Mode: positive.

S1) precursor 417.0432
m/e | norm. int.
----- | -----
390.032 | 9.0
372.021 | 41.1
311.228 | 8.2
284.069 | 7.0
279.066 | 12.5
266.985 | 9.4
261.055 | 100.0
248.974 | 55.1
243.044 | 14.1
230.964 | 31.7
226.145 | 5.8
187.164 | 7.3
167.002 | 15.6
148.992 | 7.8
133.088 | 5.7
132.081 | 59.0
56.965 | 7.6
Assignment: Precursor loses CH3NO to 372.021. Fragments with one fitting formula: 132.081 C9H10N+. RT = 0.9 min

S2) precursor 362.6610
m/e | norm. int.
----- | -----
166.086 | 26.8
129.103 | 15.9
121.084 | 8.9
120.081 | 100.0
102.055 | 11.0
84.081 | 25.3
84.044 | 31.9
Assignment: Fragments with one fitting formula: 129.103 C6H13N2O+, 120.081 C8H10N+, 102.055 C4H8NO2+, 84.081 C5H10N+, 84.044 C4H6NO+. Often a marker: 120.081 (phenylalanine immonium), 84.081 (lysine or pipecolate immonium), 84.044 (glutamate or glutamine fragment); isomers are possible. RT = 1.0 min

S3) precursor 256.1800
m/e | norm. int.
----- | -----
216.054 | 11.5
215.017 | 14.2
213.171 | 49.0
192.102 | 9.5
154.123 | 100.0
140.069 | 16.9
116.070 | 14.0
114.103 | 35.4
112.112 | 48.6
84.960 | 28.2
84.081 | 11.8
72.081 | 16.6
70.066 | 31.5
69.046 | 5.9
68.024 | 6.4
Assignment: Fragments with one fitting formula: 114.103 C5H12N3+, 112.112 C7H14N+, 84.081 C5H10N+, 72.081 C4H10N+, 70.066 C4H8N+. Often a marker: 70.066 (proline immonium); isomers are possible. RT = 1.0 min

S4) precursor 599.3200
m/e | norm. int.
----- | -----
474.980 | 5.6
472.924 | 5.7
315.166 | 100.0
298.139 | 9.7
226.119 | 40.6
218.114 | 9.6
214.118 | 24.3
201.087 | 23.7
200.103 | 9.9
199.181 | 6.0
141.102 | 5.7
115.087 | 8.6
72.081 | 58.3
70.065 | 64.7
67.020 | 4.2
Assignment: Fragments with one fitting formula: 141.102 C7H13N2O+, 115.087 C5H11N2O+, 72.081 C4H10N+, 70.065 C4H8N+. Often a marker: 70.065 (proline immonium); isomers are possible. RT = 1.1 min

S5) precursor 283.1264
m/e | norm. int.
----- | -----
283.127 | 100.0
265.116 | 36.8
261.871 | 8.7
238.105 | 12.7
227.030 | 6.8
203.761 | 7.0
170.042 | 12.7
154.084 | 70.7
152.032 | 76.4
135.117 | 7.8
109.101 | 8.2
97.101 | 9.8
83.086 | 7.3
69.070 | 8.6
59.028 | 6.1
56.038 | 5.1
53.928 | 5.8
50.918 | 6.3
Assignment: [M+Na]+ of C11H20N2O5; a weak lead is gamma-Glutamylleucine, CC(C)CC(NC(=O)CCC(N)C(=O)O)C(=O)O or something close to it. Class: Carboxylic acids and derivatives. RT = 1.1 min.
Possible structures for C11H20N2O5 [M+Na]+ (probability): 0.14 gamma-Glutamylleucine, CC(C)CC(NC(=O)CCC(N)C(=O)O)C(=O)O; 0.05 gamma-Glu-Ile, CCC(C)C(NC(=O)CCC(N)C(=O)O)C(=O)O; 0.81 none of these

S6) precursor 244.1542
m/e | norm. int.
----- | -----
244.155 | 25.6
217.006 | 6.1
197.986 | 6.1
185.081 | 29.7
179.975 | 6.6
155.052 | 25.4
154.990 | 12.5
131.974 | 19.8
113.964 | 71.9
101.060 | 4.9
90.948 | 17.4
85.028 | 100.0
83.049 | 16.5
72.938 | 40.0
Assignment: Peaks explained: 185.081 C9H13O4+, 101.060 C5H9O2+, 85.028 C4H5O2+, 83.049 C5H7O+. Ion formula C12H22NO4+; adduct and structure open. Some main peaks are unassigned, so the spectrum may be mixed. RT = 1.3 min

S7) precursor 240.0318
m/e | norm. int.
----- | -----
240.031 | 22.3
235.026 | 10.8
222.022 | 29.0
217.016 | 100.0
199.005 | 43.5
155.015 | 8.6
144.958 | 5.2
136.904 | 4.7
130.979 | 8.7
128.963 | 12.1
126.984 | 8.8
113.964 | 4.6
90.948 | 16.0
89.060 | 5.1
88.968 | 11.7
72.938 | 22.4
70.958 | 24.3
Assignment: Reads as iron adduct ion (FeC9H14NO3+). RT = 1.5 min

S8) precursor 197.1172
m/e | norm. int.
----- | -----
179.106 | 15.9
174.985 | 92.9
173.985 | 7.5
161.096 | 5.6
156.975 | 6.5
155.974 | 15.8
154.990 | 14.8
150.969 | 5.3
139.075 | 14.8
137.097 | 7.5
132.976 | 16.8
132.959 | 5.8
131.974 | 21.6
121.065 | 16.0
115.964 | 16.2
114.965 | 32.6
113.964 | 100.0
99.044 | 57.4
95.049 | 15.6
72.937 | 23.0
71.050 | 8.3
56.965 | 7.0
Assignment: Best ion formula, uncertain: C11H17O3+. This spectrum alone may not be enough to confirm it. Some main peaks are unassigned, so the spectrum may be mixed. RT = 1.8 min

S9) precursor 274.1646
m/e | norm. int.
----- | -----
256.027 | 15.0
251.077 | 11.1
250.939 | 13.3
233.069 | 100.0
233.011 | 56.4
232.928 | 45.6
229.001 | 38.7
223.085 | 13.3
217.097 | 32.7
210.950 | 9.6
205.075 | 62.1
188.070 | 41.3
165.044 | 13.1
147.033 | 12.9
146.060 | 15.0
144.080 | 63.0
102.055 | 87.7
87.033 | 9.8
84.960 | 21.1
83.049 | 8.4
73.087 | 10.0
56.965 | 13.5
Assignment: Fragments with one fitting formula: 102.055 C4H8NO2+, 83.049 C5H7O+. RT = 1.9 min

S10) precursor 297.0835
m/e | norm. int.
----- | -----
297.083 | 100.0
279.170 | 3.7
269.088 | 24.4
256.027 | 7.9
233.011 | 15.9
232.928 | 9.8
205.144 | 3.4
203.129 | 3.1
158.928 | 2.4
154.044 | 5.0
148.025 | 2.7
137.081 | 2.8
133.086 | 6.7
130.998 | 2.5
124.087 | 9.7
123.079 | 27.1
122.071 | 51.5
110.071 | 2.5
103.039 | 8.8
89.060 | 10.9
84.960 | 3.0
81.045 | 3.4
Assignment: Likely Cc1ncc(Cn2c(C)c(CCO)sc2=S)c(N)n1 (C12H16N4OS2, [M+H]+). Class: Diazines. RT = 2.0 min.
Possible structures for C12H16N4OS2 [M+H]+ (probability): 0.70 Cc1ncc(Cn2c(C)c(CCO)sc2=S)c(N)n1; 0.30 none of these

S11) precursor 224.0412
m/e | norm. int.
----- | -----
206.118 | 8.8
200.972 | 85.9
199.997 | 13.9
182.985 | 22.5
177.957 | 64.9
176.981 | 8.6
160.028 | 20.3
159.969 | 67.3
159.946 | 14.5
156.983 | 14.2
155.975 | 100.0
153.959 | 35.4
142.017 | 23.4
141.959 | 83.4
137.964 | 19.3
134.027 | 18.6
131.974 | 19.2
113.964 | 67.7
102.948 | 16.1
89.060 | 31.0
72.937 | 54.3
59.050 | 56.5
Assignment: Likely inorganic or metal-containing ion. RT = 2.0 min

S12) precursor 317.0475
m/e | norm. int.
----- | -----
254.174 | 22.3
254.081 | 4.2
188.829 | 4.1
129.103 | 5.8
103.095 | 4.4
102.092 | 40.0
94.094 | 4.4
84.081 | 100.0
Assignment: Fragments with one fitting formula: 102.092 C5H12NO+, 84.081 C5H10N+. Often a marker: 84.081 (lysine or pipecolate immonium); isomers are possible. RT = 2.4 min

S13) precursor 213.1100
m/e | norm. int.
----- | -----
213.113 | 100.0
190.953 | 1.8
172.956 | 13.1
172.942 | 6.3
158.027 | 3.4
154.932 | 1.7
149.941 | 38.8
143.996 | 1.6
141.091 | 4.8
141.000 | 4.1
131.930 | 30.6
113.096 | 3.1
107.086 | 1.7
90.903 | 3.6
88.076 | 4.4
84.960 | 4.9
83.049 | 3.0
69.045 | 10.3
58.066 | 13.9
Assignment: Fragments with one fitting formula: 113.096 C7H13O+, 88.076 C4H10NO+, 69.045 C3H5N2+, 58.066 C3H8N+. RT = 2.4 min

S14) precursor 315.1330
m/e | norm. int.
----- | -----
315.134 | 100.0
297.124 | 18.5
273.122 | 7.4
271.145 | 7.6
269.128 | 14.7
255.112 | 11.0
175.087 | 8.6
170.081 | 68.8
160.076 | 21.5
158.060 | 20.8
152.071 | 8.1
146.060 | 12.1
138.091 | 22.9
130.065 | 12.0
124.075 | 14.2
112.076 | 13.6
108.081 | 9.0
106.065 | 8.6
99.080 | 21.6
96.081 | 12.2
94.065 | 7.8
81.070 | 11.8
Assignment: Assigned ions: 170.081 C8H12NO3+, 138.091 C8H12NO+. Likely formula C17H18N2O4 ([M+H]+, ion C17H19N2O4+). RT = 2.9 min

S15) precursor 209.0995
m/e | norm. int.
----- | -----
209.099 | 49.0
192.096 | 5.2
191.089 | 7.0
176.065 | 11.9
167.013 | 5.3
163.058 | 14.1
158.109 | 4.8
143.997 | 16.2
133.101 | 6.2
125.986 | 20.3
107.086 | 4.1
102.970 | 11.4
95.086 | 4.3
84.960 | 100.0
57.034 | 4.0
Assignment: Best ion formula, uncertain: C12H17OS+. This spectrum alone may not be enough to confirm it. Some main peaks are unassigned, so the spectrum may be mixed. RT = 4.0 min

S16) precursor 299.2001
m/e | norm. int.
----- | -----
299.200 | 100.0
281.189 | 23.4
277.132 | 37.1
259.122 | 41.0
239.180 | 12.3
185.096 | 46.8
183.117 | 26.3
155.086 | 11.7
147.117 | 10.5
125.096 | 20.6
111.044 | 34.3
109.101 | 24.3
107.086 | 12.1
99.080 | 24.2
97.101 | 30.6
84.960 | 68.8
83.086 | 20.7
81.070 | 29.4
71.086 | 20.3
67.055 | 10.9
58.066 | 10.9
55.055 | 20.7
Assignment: Main product ions: 185.096 C13H13O+, 111.044 C6H7O2+. Best ion formula, uncertain: C20H27O2+. RT = 4.3 min

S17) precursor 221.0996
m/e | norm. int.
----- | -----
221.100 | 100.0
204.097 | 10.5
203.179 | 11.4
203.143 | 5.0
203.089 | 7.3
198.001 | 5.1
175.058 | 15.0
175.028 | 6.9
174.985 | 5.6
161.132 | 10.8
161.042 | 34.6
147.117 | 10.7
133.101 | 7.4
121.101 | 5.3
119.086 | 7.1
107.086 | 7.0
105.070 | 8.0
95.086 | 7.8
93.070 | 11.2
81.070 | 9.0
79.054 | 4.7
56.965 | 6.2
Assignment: Assigned ions: 175.058 C11H11S+, 161.042 C10H9S+, 93.070 C7H9+. Likely formula C13H16OS ([M+H]+, ion C13H17OS+). RT = 4.3 min

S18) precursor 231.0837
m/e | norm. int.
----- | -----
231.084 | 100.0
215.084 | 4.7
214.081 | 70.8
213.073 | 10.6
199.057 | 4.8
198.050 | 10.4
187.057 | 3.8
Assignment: Likely formula C14H14OS ([M+H]+, ion C14H15OS+). RT = 4.3 min

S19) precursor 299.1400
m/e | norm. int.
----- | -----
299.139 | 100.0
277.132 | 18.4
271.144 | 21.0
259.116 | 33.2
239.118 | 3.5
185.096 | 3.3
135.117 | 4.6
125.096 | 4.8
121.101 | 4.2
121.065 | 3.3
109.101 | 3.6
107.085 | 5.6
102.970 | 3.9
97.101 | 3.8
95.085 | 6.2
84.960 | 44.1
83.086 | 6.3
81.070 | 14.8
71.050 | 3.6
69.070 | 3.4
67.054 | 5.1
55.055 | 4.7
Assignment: Fragments with one fitting formula: 135.117 C10H15+, 125.096 C8H13O+, 107.085 C8H11+, 95.085 C7H11+, 83.086 C6H11+, 81.070 C6H9+, 67.054 C5H7+, 55.055 C4H7+. RT = 4.3 min

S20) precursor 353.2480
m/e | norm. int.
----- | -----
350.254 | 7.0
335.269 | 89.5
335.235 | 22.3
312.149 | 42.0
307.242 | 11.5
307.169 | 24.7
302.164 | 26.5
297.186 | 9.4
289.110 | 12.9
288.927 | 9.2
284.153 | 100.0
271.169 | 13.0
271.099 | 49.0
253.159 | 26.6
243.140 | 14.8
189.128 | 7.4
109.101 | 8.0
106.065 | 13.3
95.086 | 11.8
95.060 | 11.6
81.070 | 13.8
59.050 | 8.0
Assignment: Ion formula C24H33O2+; adduct and structure open. This scan alone may not settle the call. RT = 4.6 min

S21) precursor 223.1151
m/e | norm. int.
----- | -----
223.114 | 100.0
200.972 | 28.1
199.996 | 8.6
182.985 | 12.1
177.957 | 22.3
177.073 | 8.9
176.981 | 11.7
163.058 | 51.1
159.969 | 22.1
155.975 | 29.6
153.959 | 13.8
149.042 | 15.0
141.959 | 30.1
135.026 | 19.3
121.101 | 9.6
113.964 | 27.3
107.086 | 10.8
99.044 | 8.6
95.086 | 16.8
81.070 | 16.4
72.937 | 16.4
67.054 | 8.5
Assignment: Best ion formula, uncertain: C13H19OS+. This spectrum alone may not be enough to confirm it. RT = 4.8 min

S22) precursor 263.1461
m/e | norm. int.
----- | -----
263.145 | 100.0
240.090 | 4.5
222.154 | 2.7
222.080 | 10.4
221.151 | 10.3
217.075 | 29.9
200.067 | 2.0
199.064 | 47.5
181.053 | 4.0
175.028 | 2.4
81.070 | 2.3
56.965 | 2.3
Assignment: Best ion formula, uncertain: C8H19N6O4+. This spectrum alone may not be enough to confirm it. RT = 4.9 min

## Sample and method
Organism: Mus musculus
Instrument: Q Exactive
Preparation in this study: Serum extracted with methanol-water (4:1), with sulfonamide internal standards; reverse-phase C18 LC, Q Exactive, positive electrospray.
Strain: C57BL/6N
Extract: methanol-water (4:1)
Material: serum
Method: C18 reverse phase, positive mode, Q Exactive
Treatment: sleep deprivation
Dataset: ONR Primary - plasma
Accession: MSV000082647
